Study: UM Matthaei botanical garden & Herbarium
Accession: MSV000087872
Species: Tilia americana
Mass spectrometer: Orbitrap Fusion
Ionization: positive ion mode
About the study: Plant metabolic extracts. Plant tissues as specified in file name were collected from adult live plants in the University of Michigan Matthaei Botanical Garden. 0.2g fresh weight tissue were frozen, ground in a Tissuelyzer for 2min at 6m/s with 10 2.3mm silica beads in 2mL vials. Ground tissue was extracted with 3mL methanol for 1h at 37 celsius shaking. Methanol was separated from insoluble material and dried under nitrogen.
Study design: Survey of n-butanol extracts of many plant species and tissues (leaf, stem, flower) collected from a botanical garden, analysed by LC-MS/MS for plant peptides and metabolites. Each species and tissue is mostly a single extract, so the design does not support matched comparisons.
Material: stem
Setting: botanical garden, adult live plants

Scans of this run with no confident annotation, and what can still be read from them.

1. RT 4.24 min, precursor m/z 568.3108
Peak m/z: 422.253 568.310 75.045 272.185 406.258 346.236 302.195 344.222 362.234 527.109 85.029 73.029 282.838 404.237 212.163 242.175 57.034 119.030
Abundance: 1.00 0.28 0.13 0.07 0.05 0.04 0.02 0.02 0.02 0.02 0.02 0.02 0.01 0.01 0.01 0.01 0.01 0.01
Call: Best ion formula, uncertain: C29H46NO10+. Estimated probability 0.85.
Assigned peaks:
  75.045: C3H7O2+
  272.185: C14H26NO4+
  406.258: C23H36NO5+
  422.253: C23H36NO6+
  568.310: precursor

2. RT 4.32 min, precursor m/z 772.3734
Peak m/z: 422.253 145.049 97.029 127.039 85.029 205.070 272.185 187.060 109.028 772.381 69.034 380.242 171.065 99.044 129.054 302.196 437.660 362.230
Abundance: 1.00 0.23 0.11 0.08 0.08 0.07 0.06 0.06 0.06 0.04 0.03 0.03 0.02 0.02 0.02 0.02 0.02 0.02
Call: Best ion formula, uncertain: C37H58NO16+. Estimated probability 0.65.
Assigned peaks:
  85.029: C4H5O2+
  97.029: C5H5O2+
  109.028: C6H5O2+
  127.039: C6H7O3+
  145.049: C6H9O4+
  187.060: C8H11O5+
  205.070: C8H13O6+
  272.185: C14H26NO4+
  422.253: C23H36NO6+
  772.381: precursor

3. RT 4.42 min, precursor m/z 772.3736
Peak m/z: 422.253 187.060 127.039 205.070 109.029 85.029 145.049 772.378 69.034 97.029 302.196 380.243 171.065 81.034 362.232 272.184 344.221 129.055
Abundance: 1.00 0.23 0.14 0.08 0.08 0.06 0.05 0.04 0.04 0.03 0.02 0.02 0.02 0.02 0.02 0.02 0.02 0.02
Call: Best ion formula, uncertain: C37H58NO16+. Estimated probability 0.65.
Assigned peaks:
  85.029: C4H5O2+
  109.029: C6H5O2+
  127.039: C6H7O3+
  145.049: C6H9O4+
  187.060: C8H11O5+
  205.070: C8H13O6+
  422.253: C23H36NO6+
  772.378: precursor

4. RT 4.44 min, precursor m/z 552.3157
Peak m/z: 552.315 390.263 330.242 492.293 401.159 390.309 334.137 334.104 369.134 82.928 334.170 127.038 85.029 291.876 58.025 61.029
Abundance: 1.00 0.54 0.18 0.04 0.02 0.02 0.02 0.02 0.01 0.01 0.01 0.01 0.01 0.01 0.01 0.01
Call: Best ion formula, uncertain: C29H46NO9+. Estimated probability 0.51.
Assigned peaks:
  330.242: C21H32NO2+
  390.263: C23H36NO4+
  492.293: C27H42NO7+
  552.315: precursor

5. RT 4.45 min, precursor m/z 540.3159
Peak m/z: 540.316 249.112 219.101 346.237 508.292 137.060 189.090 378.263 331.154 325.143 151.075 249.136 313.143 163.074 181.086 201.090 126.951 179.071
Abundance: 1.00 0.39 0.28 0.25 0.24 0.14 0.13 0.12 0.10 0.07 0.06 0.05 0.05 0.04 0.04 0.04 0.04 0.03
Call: Best ion formula, uncertain: C28H46NO9+. Estimated probability 0.51.
Assigned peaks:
  137.060: C8H9O2+
  151.075: C9H11O2+
  163.074: C10H11O2+
  179.071: C10H11O3+
  181.086: C10H13O3+
  189.090: C12H13O2+
  201.090: C13H13O2+
  219.101: C13H15O3+
  249.112: C14H17O4+
  249.136: C14H19NO3+•
  346.237: C21H32NO3+
  378.263: C22H36NO4+
  508.292: C27H42NO8+
  540.316: precursor

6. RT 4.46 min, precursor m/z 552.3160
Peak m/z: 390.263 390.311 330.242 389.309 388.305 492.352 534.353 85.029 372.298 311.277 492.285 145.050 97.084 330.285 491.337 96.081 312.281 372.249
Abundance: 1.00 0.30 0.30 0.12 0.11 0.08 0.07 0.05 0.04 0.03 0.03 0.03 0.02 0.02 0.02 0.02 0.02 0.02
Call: Best ion formula, uncertain: C29H46NO9+. Estimated probability 0.51.
Assigned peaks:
  85.029: C4H5O2+
  330.242: C21H32NO2+
  388.305: C21H42NO5+
  389.309: C28H39N+•
  390.263: C23H36NO4+
  390.311: C25H42O3+•

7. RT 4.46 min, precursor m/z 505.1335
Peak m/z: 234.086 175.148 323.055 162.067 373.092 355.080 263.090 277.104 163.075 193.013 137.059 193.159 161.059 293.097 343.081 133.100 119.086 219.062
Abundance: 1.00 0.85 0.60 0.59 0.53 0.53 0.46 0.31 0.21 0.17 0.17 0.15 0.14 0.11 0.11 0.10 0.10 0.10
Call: Ion C24H25O12+, likely [M+H]+ of C24H24O12; structure open. Likely class: Coumarinolignans. Estimated probability 0.93.
Assigned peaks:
  119.086: C9H11+
  133.100: C10H13+
  137.059: C8H9O2+
  161.059: C10H9O2+
  162.067: C10H10O2+•
  163.075: C10H11O2+
  175.148: C13H19+
  193.013: C9H5O5+
  293.097: C22H13O+
  323.055: C18H11O6+
  343.081: C18H15O7+
  355.080: C19H15O7+
  373.092: C19H17O8+

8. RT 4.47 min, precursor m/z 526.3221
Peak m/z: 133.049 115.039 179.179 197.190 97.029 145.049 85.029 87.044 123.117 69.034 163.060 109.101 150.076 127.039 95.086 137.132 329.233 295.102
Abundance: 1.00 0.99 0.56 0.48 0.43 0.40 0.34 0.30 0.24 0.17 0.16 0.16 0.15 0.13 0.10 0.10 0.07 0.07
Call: [M+NH4]+ of C24H44O11; a weak lead is CC(O)CCC1C(C)CC(OC2OC(COC3OCC(O)(CO)C3O)C(O)C(O)C2O)CC1(C)C or something close to it. Estimated probability 0.51.
Assigned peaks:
  69.034: C4H5O+
  85.029: C4H5O2+
  87.044: C4H7O2+
  95.086: C7H11+
  97.029: C5H5O2+
  109.101: C8H13+
  115.039: C5H7O3+
  123.117: C9H15+
  127.039: C6H7O3+
  133.049: C5H9O4+
  137.132: C10H17+
  145.049: C6H9O4+
  150.076: C5H12NO4+
  163.060: C6H11O5+
  179.179: C13H23+
  197.190: C13H25O+
  295.102: C11H19O9+
  329.233: C18H33O5+

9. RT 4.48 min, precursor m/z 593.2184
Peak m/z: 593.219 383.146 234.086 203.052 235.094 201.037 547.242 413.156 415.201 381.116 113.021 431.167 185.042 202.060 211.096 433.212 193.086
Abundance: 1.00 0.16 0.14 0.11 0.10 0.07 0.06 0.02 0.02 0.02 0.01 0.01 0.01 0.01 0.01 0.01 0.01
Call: [M+Na]+ of C27H38O13; a weak lead is Rourinoside, COc1cc(C(OC2OC(CO)C(O)C(O)C2O)C(CO)Oc2c(OC)cc(CCCO)cc2OC)ccc1O or something close to it. Likely class: Lignan glycosides. Estimated probability 0.52.
Assigned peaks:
  113.021: C3H6NaO3+
  185.042: C6H10NaO5+
  201.037: C6H10NaO6+
  203.052: C6H12NaO6+
  211.096: C11H15O4+
  234.086: C11H15NaO4+•
  235.094: C11H16NaO4+
  383.146: C20H24NaO6+
  413.156: C21H26NaO7+
  431.167: C21H28NaO8+
  593.219: precursor
Candidates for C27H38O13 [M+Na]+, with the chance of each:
  0.42 Rourinoside, COc1cc(C(OC2OC(CO)C(O)C(O)C2O)C(CO)Oc2c(OC)cc(CCCO)cc2OC)ccc1O
  0.58 other

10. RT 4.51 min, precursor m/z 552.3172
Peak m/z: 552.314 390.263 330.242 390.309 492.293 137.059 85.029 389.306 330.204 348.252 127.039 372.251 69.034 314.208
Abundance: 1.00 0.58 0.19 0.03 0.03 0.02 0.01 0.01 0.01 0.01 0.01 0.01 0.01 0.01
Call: Best ion formula, uncertain: C29H46NO9+. Estimated probability 0.51.
Assigned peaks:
  330.242: C21H32NO2+
  390.263: C23H36NO4+
  552.314: precursor

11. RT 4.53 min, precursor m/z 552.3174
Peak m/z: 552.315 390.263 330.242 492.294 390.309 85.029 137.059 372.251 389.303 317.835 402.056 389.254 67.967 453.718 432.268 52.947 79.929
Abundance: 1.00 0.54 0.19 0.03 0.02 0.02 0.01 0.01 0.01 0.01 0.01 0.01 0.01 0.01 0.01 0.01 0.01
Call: Best ion formula, uncertain: C29H46NO9+. Estimated probability 0.51.
Assigned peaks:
  330.242: C21H32NO2+
  390.263: C23H36NO4+
  492.294: C27H42NO7+
  552.315: precursor

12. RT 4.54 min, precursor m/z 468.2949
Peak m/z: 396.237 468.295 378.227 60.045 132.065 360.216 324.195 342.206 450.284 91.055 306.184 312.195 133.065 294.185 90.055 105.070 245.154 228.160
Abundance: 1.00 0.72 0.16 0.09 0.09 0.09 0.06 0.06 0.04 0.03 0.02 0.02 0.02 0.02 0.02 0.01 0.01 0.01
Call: By mass alone: 132.065 C5H10NO3+, 60.045 C2H6NO+. No confident formula. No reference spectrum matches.

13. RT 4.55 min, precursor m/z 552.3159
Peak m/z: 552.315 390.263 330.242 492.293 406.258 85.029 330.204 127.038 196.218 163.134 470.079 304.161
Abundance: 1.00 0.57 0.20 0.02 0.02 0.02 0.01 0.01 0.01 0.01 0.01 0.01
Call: Best ion formula, uncertain: C29H46NO9+. Estimated probability 0.51.
Assigned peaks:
  330.242: C21H32NO2+
  390.263: C23H36NO4+
  552.315: precursor

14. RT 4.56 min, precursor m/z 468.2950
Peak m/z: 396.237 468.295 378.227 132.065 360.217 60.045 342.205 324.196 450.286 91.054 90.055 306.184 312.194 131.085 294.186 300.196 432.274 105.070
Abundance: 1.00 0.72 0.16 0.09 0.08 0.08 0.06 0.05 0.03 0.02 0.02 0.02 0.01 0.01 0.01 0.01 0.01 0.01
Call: By mass alone: 132.065 C5H10NO3+, 60.045 C2H6NO+. No confident formula. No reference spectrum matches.

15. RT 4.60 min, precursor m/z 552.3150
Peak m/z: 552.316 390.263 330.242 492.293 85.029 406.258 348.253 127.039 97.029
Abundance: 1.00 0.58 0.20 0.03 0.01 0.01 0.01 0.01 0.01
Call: Best ion formula, uncertain: C29H46NO9+. Estimated probability 0.51.
Assigned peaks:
  330.242: C21H32NO2+
  390.263: C23H36NO4+
  492.293: C27H42NO7+
  552.316: precursor

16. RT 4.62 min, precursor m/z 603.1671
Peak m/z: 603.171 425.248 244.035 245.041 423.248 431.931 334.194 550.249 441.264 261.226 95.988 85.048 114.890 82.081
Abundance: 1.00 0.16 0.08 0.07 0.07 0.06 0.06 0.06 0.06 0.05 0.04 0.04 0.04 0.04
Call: Best ion formula, uncertain: C27H32NaO14+. A better scan would help confirm this.

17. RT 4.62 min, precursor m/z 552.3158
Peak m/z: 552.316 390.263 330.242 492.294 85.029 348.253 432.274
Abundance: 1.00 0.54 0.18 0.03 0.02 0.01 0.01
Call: Best ion formula, uncertain: C29H46NO9+. Estimated probability 0.51.
Assigned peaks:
  330.242: C21H32NO2+
  390.263: C23H36NO4+
  492.294: C27H42NO7+
  552.316: precursor

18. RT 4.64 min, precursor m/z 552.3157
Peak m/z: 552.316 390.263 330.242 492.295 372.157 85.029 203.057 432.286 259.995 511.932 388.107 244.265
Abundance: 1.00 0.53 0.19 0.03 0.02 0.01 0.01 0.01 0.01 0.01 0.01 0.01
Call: Best ion formula, uncertain: C29H46NO9+. Estimated probability 0.51.
Assigned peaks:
  330.242: C21H32NO2+
  390.263: C23H36NO4+
  492.295: C27H42NO7+
  552.316: precursor

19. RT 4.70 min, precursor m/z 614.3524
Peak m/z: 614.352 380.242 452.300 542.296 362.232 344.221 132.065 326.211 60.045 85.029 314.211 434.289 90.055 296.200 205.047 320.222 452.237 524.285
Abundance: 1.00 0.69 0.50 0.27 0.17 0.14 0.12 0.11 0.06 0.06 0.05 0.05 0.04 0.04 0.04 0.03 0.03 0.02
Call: Mass differences fit C6H10O5 to 452.300. Candidate ion formulas, none certain: C31H52NO11+ (94% of fragment height). If C31H52NO11+: fragments: 542.296 C27H44NO10+, 452.300 C25H42NO6+, 434.289 C25H40NO5+, 380.242 C21H34NO5+, 362.232 C21H32NO4+, 344.221 C21H30NO3+, 326.211 C21H28NO2+, 314.211 C20H28NO2+, 296.200 C20H26NO+, 132.065 C5H10NO3+, 90.055 C3H8NO2+, 85.029 C4H5O2+, 60.045 C2H6NO+. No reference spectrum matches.

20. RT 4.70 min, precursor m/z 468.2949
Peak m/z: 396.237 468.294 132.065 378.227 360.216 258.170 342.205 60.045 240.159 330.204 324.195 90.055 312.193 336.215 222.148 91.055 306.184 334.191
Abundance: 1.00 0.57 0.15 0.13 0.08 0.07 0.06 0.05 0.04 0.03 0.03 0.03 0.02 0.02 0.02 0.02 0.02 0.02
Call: Best ion formula, uncertain: C25H42NO7+. This ion alone may not settle the call. Estimated probability 0.57.
Assigned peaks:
  60.045: C2H6NO+
  132.065: C5H10NO3+
  258.170: C13H24NO4+
  378.227: C21H32NO5+
  396.237: C21H34NO6+
  468.294: precursor

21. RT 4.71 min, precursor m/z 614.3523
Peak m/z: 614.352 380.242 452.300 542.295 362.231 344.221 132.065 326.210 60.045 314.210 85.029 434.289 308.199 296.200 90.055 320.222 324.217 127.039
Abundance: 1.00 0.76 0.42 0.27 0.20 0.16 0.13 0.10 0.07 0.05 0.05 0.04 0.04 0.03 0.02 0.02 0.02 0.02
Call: Mass differences fit C6H10O5 to 452.300. Candidate ion formulas, none certain: C31H52NO11+ (98% of fragment height). If C31H52NO11+: assigned ions: 542.295 C27H44NO10+, 452.300 C25H42NO6+, 434.289 C25H40NO5+, 380.242 C21H34NO5+, 362.231 C21H32NO4+, 344.221 C21H30NO3+, 326.210 C21H28NO2+, 314.210 C20H28NO2+, 296.200 C20H26NO+, 132.065 C5H10NO3+, 85.029 C4H5O2+, 60.045 C2H6NO+. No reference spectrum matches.

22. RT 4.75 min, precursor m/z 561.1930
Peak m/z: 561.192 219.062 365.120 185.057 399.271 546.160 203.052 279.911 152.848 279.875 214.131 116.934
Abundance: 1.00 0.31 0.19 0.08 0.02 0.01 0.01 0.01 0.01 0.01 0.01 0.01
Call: Best ion formula, uncertain: C26H34NaO12+. Estimated probability 0.87.
Assigned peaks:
  185.057: C10H10NaO2+
  203.052: C6H12NaO6+
  219.062: C10H12NaO4+
  365.120: C16H22NaO8+
  561.192: precursor

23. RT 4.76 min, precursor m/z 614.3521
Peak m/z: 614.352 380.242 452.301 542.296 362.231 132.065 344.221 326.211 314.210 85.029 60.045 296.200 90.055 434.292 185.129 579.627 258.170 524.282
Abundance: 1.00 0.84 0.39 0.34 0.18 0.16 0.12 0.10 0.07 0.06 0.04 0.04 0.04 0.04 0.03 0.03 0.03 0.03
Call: Mass differences fit C6H10O5 to 452.301. By mass alone: 132.065 C5H10NO3+, 90.055 C3H8NO2+, 85.029 C4H5O2+, 60.045 C2H6NO+. Candidate ion formulas, none certain: C31H52NO11+ (85% of fragment height). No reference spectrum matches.

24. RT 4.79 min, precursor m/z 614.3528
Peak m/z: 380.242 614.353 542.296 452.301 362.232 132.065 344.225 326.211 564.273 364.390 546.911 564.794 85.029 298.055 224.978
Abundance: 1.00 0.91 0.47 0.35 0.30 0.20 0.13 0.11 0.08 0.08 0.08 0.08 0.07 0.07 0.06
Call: Mass differences fit C6H10O5 to 452.301. By mass alone: 132.065 C5H10NO3+. No confident formula. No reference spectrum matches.

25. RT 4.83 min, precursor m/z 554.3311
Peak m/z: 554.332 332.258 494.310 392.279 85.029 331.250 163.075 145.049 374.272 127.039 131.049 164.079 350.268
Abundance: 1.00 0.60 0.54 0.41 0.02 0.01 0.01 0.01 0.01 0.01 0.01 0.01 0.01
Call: Mass differences fit C2H4O2 to 494.310, C6H10O5 to 392.279. Candidate ion formulas, none certain: C29H48NO9+ (95% of fragment height). If C29H48NO9+: fragment formulas: 494.310 C27H44NO7+, 392.279 C23H38NO4+, 332.258 C21H34NO2+. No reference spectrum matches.
